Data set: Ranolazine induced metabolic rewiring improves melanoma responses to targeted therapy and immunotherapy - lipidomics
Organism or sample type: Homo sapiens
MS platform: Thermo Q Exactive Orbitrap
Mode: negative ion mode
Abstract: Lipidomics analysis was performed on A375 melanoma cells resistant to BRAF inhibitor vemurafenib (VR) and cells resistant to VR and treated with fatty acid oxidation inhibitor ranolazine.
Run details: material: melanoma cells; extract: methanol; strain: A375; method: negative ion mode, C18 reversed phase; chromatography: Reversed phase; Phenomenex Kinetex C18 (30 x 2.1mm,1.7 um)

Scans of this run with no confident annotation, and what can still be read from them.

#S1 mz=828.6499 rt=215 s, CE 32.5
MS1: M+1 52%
92.1015 35
108.0235 11
139.9268 11
281.2489 100 C18H33O2-
367.3598 32
666.1046 11
Identity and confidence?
Probably PE 42:1, C47H92NO8P, as [M-H]-. This scan alone may not settle the call. Confidence 0.86.

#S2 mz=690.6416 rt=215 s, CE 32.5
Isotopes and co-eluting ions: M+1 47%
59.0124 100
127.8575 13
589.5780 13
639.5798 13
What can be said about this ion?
The ion is C44H84NO4-. Another ion of the same compound would help confirm this.

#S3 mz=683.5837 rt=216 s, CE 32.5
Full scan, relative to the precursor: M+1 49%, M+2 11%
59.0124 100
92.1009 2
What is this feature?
Tentative composition C41H79O7-. This scan alone may not settle the call.

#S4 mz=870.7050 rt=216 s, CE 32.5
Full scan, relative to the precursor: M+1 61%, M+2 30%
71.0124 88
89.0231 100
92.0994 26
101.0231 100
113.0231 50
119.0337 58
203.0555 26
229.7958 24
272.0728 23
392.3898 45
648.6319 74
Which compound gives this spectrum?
The ion is C50H96NO10-.

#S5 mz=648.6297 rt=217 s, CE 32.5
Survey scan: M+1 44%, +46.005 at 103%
92.0988 40
237.2225 20 C16H29O-
263.2365 14
293.9140 12
349.3468 22 C24H45O-
367.3569 15 C24H47O2-
392.3904 100 C26H50NO-
420.8860 16
648.6320 37 precursor
What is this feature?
Probably Cer 42:1;O2, C42H83NO3, as [M-H]-. Confidence 0.86.

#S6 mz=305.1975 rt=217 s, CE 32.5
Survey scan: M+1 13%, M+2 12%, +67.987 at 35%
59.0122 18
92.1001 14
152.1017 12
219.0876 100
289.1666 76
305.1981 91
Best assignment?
Tentative composition C15H29O6-. This scan alone may not settle the call.

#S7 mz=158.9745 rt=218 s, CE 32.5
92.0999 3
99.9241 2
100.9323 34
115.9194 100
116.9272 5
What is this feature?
Likely inorganic or metal-containing ion. Confidence 0.80. The spectrum may be mixed.

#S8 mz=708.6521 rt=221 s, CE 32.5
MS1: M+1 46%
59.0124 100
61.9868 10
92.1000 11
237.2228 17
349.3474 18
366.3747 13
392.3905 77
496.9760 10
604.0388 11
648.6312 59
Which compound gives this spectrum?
The ion is C44H86NO5-.

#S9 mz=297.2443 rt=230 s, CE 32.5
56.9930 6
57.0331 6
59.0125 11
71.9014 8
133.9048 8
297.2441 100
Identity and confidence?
Tentative composition C18H33O3-. This scan alone may not settle the call. The spectrum may be mixed.

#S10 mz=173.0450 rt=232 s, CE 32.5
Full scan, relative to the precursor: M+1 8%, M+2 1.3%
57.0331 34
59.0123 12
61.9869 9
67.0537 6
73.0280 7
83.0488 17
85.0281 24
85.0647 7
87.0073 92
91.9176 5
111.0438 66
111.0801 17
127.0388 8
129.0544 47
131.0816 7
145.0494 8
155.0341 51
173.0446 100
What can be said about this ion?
Mass differences fit H2O to 155.0341, CO2 to 129.0544.

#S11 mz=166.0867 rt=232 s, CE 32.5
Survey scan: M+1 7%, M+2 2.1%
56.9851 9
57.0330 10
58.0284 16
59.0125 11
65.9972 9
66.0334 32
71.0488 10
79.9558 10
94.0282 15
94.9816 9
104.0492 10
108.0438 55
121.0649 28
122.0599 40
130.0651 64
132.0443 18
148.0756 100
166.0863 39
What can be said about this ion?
Mass differences fit H2O to 148.0756, 2 H2O to 130.0651, CH3NO to 121.0649.

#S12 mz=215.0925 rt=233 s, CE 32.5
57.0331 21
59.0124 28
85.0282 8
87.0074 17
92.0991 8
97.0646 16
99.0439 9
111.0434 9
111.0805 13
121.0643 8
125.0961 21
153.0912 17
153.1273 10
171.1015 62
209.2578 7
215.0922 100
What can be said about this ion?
The ion is C10H15O5-. This scan alone may not settle the call. The spectrum may be mixed.

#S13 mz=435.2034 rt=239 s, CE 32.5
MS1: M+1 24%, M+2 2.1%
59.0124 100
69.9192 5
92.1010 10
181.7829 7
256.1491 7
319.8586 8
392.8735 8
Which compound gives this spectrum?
No annotation.

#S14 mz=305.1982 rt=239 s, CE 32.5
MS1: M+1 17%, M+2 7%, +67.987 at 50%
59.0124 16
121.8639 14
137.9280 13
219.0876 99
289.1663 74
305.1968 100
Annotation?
Formula candidates: C16H33OS2- (score 0.28, explains 62%).

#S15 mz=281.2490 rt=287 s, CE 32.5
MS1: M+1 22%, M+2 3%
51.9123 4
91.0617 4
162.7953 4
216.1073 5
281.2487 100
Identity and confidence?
The ion is C18H33O2-.

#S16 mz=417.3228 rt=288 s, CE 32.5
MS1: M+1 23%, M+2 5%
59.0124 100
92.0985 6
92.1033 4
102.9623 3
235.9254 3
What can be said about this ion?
Tentative composition C23H45O6-. This scan alone may not settle the call.

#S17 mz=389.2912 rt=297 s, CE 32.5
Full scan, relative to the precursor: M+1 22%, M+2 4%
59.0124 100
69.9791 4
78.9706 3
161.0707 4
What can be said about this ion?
Tentative composition C21H41O6-.
